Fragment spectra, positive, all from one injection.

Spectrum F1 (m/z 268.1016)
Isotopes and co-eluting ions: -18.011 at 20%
69.0263 5
120.0801 5 C8H10N+
135.0285 5 C5H3N4O+
136.0608 100 C5H6N5+ protonated adenine
152.0503 36
162.0678 5
162.0749 8 C6H12NO4+
180.0828 8
191.0522 5
Result: [M+H]+ of C10H13N5O4, probably Adenosine, Nc1ncnc2c1ncn2C1OC(CO)C(O)C1O. This scan alone may not settle the call. Estimated probability 0.78. tR 3.8 min.
Structure candidates for C10H13N5O4 [M+H]+, most likely first: 78% Adenosine, Nc1ncnc2c1ncn2C1OC(CO)C(O)C1O; 22% other

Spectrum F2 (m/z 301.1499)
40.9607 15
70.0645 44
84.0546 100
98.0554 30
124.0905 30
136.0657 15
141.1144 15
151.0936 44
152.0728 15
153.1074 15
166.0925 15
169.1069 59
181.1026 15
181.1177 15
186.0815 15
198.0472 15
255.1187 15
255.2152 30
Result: Mass differences fit C5H8O4 to 169.1069. Small ions: 70.0645 C4H8N+. Possible markers: 70.0645 (proline immonium). tR 3.8 min.

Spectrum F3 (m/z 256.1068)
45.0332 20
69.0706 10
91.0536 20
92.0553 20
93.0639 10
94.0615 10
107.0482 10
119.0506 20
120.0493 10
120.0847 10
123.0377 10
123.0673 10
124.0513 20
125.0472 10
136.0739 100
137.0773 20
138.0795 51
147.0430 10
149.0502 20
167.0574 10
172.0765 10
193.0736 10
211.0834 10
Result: Small ions: 69.0706 C5H9+, 45.0332 C2H5O+. tR 3.8 min.

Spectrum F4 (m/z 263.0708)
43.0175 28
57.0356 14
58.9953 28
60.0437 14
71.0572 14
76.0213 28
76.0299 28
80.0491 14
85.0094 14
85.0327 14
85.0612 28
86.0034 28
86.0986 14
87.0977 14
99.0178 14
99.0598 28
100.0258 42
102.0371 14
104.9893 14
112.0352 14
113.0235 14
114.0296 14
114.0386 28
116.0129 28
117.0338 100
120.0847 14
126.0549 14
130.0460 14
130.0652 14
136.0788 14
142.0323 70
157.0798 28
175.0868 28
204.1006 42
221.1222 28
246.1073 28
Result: Small ions: 130.0652 C9H8N+, 113.0235 C5H5O3+, 99.0178 C3H3N2O2+, 80.0491 C5H6N+, 60.0437 C2H6NO+, 43.0175 C2H3O+. The spectrum may be mixed. tR 3.8 min.

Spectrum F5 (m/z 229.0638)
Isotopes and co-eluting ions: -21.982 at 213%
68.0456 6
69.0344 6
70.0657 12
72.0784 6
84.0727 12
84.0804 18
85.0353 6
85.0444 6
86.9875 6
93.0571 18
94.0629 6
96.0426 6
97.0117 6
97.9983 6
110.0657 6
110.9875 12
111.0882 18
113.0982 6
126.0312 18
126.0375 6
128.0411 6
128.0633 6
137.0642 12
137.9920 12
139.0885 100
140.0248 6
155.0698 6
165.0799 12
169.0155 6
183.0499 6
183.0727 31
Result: Small ions: 84.0804 C5H10N+, 70.0657 C4H8N+, 69.0344 C4H5O+. Possible markers: 84.0804 (lysine or pipecolate immonium). tR 3.8 min.

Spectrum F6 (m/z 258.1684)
45.0341 20 C2H5O+
57.0303 20
60.0807 20 C3H10N+
69.0695 20 C5H9+
85.0275 100 C4H5O2+
98.9759 20
104.1071 40 C5H14NO+
108.0494 20
108.0581 40
115.0719 20
126.0675 60
131.0672 20
144.0946 20
155.0225 20
155.0312 20
166.0599 20
Result: Ion formula probably C13H24NO4+. Estimated probability 0.65. The spectrum may be mixed. tR 3.8 min.

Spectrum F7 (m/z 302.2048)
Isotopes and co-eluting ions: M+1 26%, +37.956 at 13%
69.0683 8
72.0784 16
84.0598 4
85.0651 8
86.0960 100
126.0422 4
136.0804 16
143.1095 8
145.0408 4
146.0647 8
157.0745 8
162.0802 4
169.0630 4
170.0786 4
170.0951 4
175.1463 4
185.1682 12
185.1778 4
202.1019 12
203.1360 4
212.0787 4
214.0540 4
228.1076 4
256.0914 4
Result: Small ions: 86.0960 C5H12N+, 69.0683 C5H9+. Possible markers: 86.0960 (leucine or isoleucine immonium). tR 3.8 min.

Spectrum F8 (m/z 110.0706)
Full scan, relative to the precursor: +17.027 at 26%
56.0466 100
66.0321 50
81.0442 50 C4H5N2+
83.0604 100 C4H7N2+
93.0448 100 C5H5N2+
Result: C5H8N3+; most likely C5H7N3 as [M+H]+. No structure assigned. Estimated probability 0.88. tR 3.8 min.

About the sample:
Sample origin: Homo sapiens
MS platform: ABI Sciex 6600 TripleTOF
Strain: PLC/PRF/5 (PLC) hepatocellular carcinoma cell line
Genotype: wild type
Material: Cultured cells
Sample: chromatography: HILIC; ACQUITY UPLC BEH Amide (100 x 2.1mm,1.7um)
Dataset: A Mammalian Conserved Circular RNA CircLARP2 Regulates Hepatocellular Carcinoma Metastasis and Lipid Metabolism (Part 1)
